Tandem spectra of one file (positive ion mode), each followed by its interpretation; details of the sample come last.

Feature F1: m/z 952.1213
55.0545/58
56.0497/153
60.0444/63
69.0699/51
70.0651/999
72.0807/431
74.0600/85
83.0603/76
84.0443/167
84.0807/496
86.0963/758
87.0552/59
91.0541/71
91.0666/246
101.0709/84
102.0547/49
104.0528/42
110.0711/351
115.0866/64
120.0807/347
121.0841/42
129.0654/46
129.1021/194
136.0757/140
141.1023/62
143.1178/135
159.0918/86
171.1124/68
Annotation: By mass alone: 159.0918 C10H11N2+, 143.1178 C7H15N2O+, 141.1023 C7H13N2O+, 136.0757 C8H10NO+, 129.1021 C6H13N2O+, 120.0807 C8H10N+, 115.0866 C5H11N2O+, 110.0711 C5H8N3+, 101.0709 C4H9N2O+, 91.0541 C7H7+, 87.0552 C3H7N2O+, 86.0963 C5H12N+, 84.0807 C5H10N+, 84.0443 C4H6NO+, 83.0603 C4H7N2+, 74.0600 C3H8NO+, 72.0807 C4H10N+, 70.0651 C4H8N+, 69.0699 C5H9+, 60.0444 C2H6NO+, 56.0497 C3H6N+, 55.0545 C4H7+. Formula: undetermined. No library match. Eluted at 5.1 min.

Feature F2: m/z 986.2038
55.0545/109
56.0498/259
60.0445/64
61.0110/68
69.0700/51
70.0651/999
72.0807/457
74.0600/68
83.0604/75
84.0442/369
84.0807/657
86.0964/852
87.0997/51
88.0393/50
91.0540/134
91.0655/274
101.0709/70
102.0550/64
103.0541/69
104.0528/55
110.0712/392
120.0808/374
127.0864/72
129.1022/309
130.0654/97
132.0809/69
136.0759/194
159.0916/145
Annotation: By mass alone: 159.0916 C10H11N2+, 136.0759 C8H10NO+, 132.0809 C9H10N+, 130.0654 C9H8N+, 129.1022 C6H13N2O+, 127.0864 C6H11N2O+, 120.0808 C8H10N+, 110.0712 C5H8N3+, 103.0541 C8H7+, 102.0550 C4H8NO2+, 101.0709 C4H9N2O+, 91.0540 C7H7+, 86.0964 C5H12N+, 84.0807 C5H10N+, 84.0442 C4H6NO+, 83.0604 C4H7N2+, 74.0600 C3H8NO+, 72.0807 C4H10N+, 70.0651 C4H8N+, 69.0700 C5H9+, 60.0445 C2H6NO+, 56.0498 C3H6N+, 55.0545 C4H7+. Formula: undetermined. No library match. Eluted at 5.1 min.

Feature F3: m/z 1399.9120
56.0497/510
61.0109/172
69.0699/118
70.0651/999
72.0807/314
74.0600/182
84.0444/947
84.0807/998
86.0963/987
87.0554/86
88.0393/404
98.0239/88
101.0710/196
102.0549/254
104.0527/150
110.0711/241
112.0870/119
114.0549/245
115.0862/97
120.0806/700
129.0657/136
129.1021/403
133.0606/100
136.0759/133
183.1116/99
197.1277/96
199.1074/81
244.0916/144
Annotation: By mass alone: 136.0759 C8H10NO+, 129.1021 C6H13N2O+, 129.0657 C5H9N2O2+, 120.0806 C8H10N+, 115.0862 C5H11N2O+, 114.0549 C5H8NO2+, 112.0870 C5H10N3+, 110.0711 C5H8N3+, 102.0549 C4H8NO2+, 101.0710 C4H9N2O+, 98.0239 C4H4NO2+, 88.0393 C3H6NO2+, 87.0554 C3H7N2O+, 86.0963 C5H12N+, 84.0807 C5H10N+, 84.0444 C4H6NO+, 74.0600 C3H8NO+, 72.0807 C4H10N+, 70.0651 C4H8N+, 69.0699 C5H9+, 56.0497 C3H6N+. Formula: undetermined. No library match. Eluted at 5.2 min.

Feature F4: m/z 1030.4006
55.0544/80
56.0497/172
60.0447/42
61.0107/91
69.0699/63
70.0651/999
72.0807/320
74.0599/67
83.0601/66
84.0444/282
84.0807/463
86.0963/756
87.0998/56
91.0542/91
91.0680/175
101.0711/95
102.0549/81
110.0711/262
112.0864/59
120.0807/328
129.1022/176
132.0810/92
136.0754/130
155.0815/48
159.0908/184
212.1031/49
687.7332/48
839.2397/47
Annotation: By mass alone: 136.0754 C8H10NO+, 132.0810 C9H10N+, 129.1022 C6H13N2O+, 120.0807 C8H10N+, 112.0864 C5H10N3+, 110.0711 C5H8N3+, 102.0549 C4H8NO2+, 101.0711 C4H9N2O+, 91.0542 C7H7+, 86.0963 C5H12N+, 84.0807 C5H10N+, 84.0444 C4H6NO+, 83.0601 C4H7N2+, 74.0599 C3H8NO+, 72.0807 C4H10N+, 70.0651 C4H8N+, 69.0699 C5H9+, 56.0497 C3H6N+, 55.0544 C4H7+. Formula: undetermined. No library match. Eluted at 5.1 min.

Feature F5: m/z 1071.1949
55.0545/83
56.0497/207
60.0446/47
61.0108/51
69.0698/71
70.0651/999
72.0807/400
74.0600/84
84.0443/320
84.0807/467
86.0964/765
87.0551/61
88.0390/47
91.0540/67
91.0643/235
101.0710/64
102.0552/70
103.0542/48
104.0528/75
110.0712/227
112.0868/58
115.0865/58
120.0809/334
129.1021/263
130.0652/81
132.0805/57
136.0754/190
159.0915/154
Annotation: By mass alone: 159.0915 C10H11N2+, 136.0754 C8H10NO+, 132.0805 C9H10N+, 130.0652 C9H8N+, 129.1021 C6H13N2O+, 120.0809 C8H10N+, 115.0865 C5H11N2O+, 112.0868 C5H10N3+, 110.0712 C5H8N3+, 102.0552 C4H8NO2+, 101.0710 C4H9N2O+, 91.0540 C7H7+, 87.0551 C3H7N2O+, 86.0964 C5H12N+, 84.0807 C5H10N+, 84.0443 C4H6NO+, 74.0600 C3H8NO+, 72.0807 C4H10N+, 70.0651 C4H8N+, 69.0698 C5H9+, 56.0497 C3H6N+, 55.0545 C4H7+. Formula: undetermined. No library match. Eluted at 5.1 min.

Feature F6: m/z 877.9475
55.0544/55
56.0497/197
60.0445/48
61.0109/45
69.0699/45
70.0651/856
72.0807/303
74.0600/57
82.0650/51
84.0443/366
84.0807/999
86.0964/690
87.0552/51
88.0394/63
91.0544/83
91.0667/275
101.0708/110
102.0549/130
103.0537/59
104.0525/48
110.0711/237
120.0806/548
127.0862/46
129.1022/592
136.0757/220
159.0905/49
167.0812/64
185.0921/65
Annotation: By mass alone: 167.0812 C8H11N2O2+, 136.0757 C8H10NO+, 129.1022 C6H13N2O+, 120.0806 C8H10N+, 110.0711 C5H8N3+, 103.0537 C8H7+, 102.0549 C4H8NO2+, 101.0708 C4H9N2O+, 91.0544 C7H7+, 88.0394 C3H6NO2+, 87.0552 C3H7N2O+, 86.0964 C5H12N+, 84.0807 C5H10N+, 84.0443 C4H6NO+, 82.0650 C5H8N+, 74.0600 C3H8NO+, 72.0807 C4H10N+, 70.0651 C4H8N+, 56.0497 C3H6N+, 55.0544 C4H7+. Formula: undetermined. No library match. Eluted at 5.1 min.

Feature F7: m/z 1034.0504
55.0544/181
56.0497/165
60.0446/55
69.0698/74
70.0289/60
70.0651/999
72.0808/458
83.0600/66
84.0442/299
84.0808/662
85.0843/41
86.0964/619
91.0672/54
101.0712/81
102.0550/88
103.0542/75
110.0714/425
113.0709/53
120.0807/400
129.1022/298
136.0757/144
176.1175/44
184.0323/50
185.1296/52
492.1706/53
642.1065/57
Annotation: By mass alone: 136.0757 C8H10NO+, 129.1022 C6H13N2O+, 120.0807 C8H10N+, 113.0709 C5H9N2O+, 110.0714 C5H8N3+, 103.0542 C8H7+, 102.0550 C4H8NO2+, 101.0712 C4H9N2O+, 86.0964 C5H12N+, 84.0808 C5H10N+, 84.0442 C4H6NO+, 83.0600 C4H7N2+, 72.0808 C4H10N+, 70.0651 C4H8N+, 70.0289 C3H4NO+, 69.0698 C5H9+, 60.0446 C2H6NO+, 56.0497 C3H6N+, 55.0544 C4H7+. Formula: undetermined. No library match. Eluted at 5.2 min.

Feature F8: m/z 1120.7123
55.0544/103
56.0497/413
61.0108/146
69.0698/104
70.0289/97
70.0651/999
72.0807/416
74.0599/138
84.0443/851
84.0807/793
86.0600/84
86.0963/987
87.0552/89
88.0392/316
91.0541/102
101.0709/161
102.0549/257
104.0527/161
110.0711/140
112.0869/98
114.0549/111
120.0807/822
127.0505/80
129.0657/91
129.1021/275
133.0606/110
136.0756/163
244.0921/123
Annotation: By mass alone: 136.0756 C8H10NO+, 129.1021 C6H13N2O+, 129.0657 C5H9N2O2+, 127.0505 C5H7N2O2+, 120.0807 C8H10N+, 114.0549 C5H8NO2+, 112.0869 C5H10N3+, 110.0711 C5H8N3+, 102.0549 C4H8NO2+, 101.0709 C4H9N2O+, 91.0541 C7H7+, 88.0392 C3H6NO2+, 87.0552 C3H7N2O+, 86.0963 C5H12N+, 86.0600 C4H8NO+, 84.0807 C5H10N+, 84.0443 C4H6NO+, 74.0599 C3H8NO+, 72.0807 C4H10N+, 70.0651 C4H8N+, 70.0289 C3H4NO+, 69.0698 C5H9+, 56.0497 C3H6N+, 55.0544 C4H7+. Formula: undetermined. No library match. Eluted at 5.1 min.

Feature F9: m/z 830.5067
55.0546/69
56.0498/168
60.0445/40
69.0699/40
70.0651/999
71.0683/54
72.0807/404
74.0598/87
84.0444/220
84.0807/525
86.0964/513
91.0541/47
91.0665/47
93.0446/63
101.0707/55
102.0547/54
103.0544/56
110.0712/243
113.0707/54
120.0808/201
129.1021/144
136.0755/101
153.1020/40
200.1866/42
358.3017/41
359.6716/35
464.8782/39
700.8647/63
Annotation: By mass alone: 136.0755 C8H10NO+, 129.1021 C6H13N2O+, 120.0808 C8H10N+, 113.0707 C5H9N2O+, 110.0712 C5H8N3+, 103.0544 C8H7+, 102.0547 C4H8NO2+, 101.0707 C4H9N2O+, 93.0446 C5H5N2+, 86.0964 C5H12N+, 84.0807 C5H10N+, 84.0444 C4H6NO+, 74.0598 C3H8NO+, 72.0807 C4H10N+, 70.0651 C4H8N+, 56.0498 C3H6N+, 55.0546 C4H7+. Formula: undetermined. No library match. Eluted at 5.2 min.

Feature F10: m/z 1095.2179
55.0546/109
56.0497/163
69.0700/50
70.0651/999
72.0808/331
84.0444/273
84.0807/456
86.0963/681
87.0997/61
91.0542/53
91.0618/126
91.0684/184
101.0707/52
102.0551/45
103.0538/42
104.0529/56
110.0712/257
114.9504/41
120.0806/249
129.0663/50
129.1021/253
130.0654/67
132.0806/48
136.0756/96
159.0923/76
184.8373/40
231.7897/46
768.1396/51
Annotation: By mass alone: 136.0756 C8H10NO+, 130.0654 C9H8N+, 129.1021 C6H13N2O+, 129.0663 C5H9N2O2+, 120.0806 C8H10N+, 110.0712 C5H8N3+, 101.0707 C4H9N2O+, 91.0542 C7H7+, 86.0963 C5H12N+, 84.0807 C5H10N+, 84.0444 C4H6NO+, 72.0808 C4H10N+, 70.0651 C4H8N+, 69.0700 C5H9+, 56.0497 C3H6N+, 55.0546 C4H7+. Formula: undetermined. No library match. Eluted at 5.0 min.

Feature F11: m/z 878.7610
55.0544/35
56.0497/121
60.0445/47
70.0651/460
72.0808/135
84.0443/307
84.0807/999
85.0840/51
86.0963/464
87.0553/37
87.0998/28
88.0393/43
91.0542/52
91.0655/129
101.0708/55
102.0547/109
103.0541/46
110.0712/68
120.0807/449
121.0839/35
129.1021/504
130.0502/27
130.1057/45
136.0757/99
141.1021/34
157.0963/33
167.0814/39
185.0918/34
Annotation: By mass alone: 136.0757 C8H10NO+, 129.1021 C6H13N2O+, 120.0807 C8H10N+, 110.0712 C5H8N3+, 102.0547 C4H8NO2+, 101.0708 C4H9N2O+, 91.0542 C7H7+, 86.0963 C5H12N+, 84.0807 C5H10N+, 84.0443 C4H6NO+, 72.0808 C4H10N+, 70.0651 C4H8N+, 56.0497 C3H6N+. Formula: undetermined. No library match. Eluted at 5.1 min.

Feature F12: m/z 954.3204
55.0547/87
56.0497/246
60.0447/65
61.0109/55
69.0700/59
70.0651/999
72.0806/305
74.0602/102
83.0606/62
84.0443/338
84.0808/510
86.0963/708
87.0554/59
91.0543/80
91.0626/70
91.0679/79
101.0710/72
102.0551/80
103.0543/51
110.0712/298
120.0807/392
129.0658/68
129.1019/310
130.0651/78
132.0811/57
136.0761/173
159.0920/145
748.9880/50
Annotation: By mass alone: 159.0920 C10H11N2+, 136.0761 C8H10NO+, 132.0811 C9H10N+, 130.0651 C9H8N+, 129.1019 C6H13N2O+, 129.0658 C5H9N2O2+, 120.0807 C8H10N+, 110.0712 C5H8N3+, 103.0543 C8H7+, 102.0551 C4H8NO2+, 101.0710 C4H9N2O+, 91.0543 C7H7+, 87.0554 C3H7N2O+, 86.0963 C5H12N+, 84.0808 C5H10N+, 84.0443 C4H6NO+, 83.0606 C4H7N2+, 74.0602 C3H8NO+, 72.0806 C4H10N+, 70.0651 C4H8N+, 69.0700 C5H9+, 60.0447 C2H6NO+, 56.0497 C3H6N+, 55.0547 C4H7+. Formula: undetermined. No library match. Eluted at 5.1 min.

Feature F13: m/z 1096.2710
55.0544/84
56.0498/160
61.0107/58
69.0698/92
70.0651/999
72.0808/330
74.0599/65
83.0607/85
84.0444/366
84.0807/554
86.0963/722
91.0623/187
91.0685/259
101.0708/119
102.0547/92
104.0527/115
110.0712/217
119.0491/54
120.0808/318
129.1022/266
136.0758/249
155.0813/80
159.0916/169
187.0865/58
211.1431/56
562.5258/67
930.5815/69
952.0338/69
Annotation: By mass alone: 159.0916 C10H11N2+, 155.0813 C7H11N2O2+, 136.0758 C8H10NO+, 129.1022 C6H13N2O+, 120.0808 C8H10N+, 110.0712 C5H8N3+, 102.0547 C4H8NO2+, 101.0708 C4H9N2O+, 86.0963 C5H12N+, 84.0807 C5H10N+, 84.0444 C4H6NO+, 83.0607 C4H7N2+, 74.0599 C3H8NO+, 72.0808 C4H10N+, 70.0651 C4H8N+, 69.0698 C5H9+, 56.0498 C3H6N+, 55.0544 C4H7+. Formula: undetermined. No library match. Eluted at 5.0 min.

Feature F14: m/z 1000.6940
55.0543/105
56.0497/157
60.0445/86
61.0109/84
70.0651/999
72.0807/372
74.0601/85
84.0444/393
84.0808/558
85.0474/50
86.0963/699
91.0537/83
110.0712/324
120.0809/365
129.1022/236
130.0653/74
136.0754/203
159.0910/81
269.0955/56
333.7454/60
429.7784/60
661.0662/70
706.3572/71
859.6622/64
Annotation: By mass alone: 159.0910 C10H11N2+, 136.0754 C8H10NO+, 130.0653 C9H8N+, 129.1022 C6H13N2O+, 120.0809 C8H10N+, 110.0712 C5H8N3+, 91.0537 C7H7+, 86.0963 C5H12N+, 84.0808 C5H10N+, 84.0444 C4H6NO+, 74.0601 C3H8NO+, 72.0807 C4H10N+, 70.0651 C4H8N+, 60.0445 C2H6NO+, 56.0497 C3H6N+, 55.0543 C4H7+. Formula: undetermined. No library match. Eluted at 5.1 min.

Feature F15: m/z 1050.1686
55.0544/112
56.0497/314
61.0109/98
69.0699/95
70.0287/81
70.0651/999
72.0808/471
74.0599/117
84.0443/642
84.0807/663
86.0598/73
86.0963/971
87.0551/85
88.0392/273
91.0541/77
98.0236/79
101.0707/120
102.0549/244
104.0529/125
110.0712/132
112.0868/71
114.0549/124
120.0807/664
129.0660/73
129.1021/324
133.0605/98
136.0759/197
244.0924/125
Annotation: By mass alone: 136.0759 C8H10NO+, 129.1021 C6H13N2O+, 129.0660 C5H9N2O2+, 120.0807 C8H10N+, 114.0549 C5H8NO2+, 112.0868 C5H10N3+, 110.0712 C5H8N3+, 102.0549 C4H8NO2+, 101.0707 C4H9N2O+, 98.0236 C4H4NO2+, 91.0541 C7H7+, 88.0392 C3H6NO2+, 87.0551 C3H7N2O+, 86.0963 C5H12N+, 86.0598 C4H8NO+, 84.0807 C5H10N+, 84.0443 C4H6NO+, 74.0599 C3H8NO+, 72.0808 C4H10N+, 70.0651 C4H8N+, 70.0287 C3H4NO+, 69.0699 C5H9+, 56.0497 C3H6N+, 55.0544 C4H7+. Formula: undetermined. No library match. Eluted at 5.2 min.

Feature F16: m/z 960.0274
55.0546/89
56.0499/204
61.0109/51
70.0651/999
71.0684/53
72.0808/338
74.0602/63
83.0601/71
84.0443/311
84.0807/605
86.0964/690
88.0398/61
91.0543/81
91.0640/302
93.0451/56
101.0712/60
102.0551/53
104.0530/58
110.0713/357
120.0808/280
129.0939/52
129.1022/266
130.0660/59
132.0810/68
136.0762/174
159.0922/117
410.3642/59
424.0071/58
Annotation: By mass alone: 159.0922 C10H11N2+, 136.0762 C8H10NO+, 132.0810 C9H10N+, 129.1022 C6H13N2O+, 120.0808 C8H10N+, 110.0713 C5H8N3+, 102.0551 C4H8NO2+, 101.0712 C4H9N2O+, 93.0451 C5H5N2+, 91.0543 C7H7+, 88.0398 C3H6NO2+, 86.0964 C5H12N+, 84.0807 C5H10N+, 84.0443 C4H6NO+, 83.0601 C4H7N2+, 74.0602 C3H8NO+, 72.0808 C4H10N+, 70.0651 C4H8N+, 56.0499 C3H6N+, 55.0546 C4H7+. Formula: undetermined. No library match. Eluted at 5.1 min.

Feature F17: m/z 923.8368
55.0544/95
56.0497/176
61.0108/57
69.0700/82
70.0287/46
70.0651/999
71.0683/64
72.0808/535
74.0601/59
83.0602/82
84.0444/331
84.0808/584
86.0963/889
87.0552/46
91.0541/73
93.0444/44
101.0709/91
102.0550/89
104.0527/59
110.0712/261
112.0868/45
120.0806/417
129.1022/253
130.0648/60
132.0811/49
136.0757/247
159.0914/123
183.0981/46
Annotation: By mass alone: 159.0914 C10H11N2+, 136.0757 C8H10NO+, 130.0648 C9H8N+, 129.1022 C6H13N2O+, 120.0806 C8H10N+, 110.0712 C5H8N3+, 102.0550 C4H8NO2+, 101.0709 C4H9N2O+, 91.0541 C7H7+, 86.0963 C5H12N+, 84.0808 C5H10N+, 84.0444 C4H6NO+, 83.0602 C4H7N2+, 74.0601 C3H8NO+, 72.0808 C4H10N+, 70.0651 C4H8N+, 69.0700 C5H9+, 56.0497 C3H6N+, 55.0544 C4H7+. Formula: undetermined. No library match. Eluted at 5.0 min.

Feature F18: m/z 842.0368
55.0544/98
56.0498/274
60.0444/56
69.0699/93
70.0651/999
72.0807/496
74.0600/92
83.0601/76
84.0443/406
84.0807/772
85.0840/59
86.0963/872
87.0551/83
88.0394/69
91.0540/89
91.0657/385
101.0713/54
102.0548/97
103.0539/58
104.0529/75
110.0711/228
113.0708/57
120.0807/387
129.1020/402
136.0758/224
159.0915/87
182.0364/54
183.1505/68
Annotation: By mass alone: 159.0915 C10H11N2+, 136.0758 C8H10NO+, 129.1020 C6H13N2O+, 120.0807 C8H10N+, 113.0708 C5H9N2O+, 110.0711 C5H8N3+, 103.0539 C8H7+, 102.0548 C4H8NO2+, 101.0713 C4H9N2O+, 91.0540 C7H7+, 88.0394 C3H6NO2+, 87.0551 C3H7N2O+, 86.0963 C5H12N+, 84.0807 C5H10N+, 84.0443 C4H6NO+, 83.0601 C4H7N2+, 74.0600 C3H8NO+, 72.0807 C4H10N+, 70.0651 C4H8N+, 69.0699 C5H9+, 60.0444 C2H6NO+, 56.0498 C3H6N+, 55.0544 C4H7+. Formula: undetermined. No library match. Eluted at 5.1 min.

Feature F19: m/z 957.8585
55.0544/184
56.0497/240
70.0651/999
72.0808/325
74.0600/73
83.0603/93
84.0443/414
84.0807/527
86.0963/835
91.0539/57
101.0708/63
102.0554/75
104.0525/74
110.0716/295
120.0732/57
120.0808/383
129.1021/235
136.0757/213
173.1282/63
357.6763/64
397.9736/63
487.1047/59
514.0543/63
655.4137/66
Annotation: By mass alone: 173.1282 C8H17N2O2+, 136.0757 C8H10NO+, 129.1021 C6H13N2O+, 120.0808 C8H10N+, 102.0554 C4H8NO2+, 101.0708 C4H9N2O+, 91.0539 C7H7+, 86.0963 C5H12N+, 84.0807 C5H10N+, 84.0443 C4H6NO+, 83.0603 C4H7N2+, 74.0600 C3H8NO+, 72.0808 C4H10N+, 70.0651 C4H8N+, 56.0497 C3H6N+, 55.0544 C4H7+. Formula: undetermined. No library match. Eluted at 5.1 min.

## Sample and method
Organism or sample type: Mus musculus
Instrument: Q Exactive
Preparation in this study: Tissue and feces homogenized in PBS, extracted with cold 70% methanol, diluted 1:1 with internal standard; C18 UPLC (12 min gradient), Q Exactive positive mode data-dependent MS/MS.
Extract: 70% methanol
Genotype: Baat knockout
Material: cecum
Study: BAAT knockout mouse metabolome
Repository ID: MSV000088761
